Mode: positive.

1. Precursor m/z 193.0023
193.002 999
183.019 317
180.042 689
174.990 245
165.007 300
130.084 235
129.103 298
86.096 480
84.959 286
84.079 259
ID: Neutral losses: CO to 165.007. No confident formula. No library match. Retention time: 0.4 min.

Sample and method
Organism: Mus musculus
Instrument: maXis
Preparation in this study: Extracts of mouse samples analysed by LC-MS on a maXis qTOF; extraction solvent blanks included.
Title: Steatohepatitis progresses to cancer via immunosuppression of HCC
Keywords: HCC, NAFLD, NASH
Accession: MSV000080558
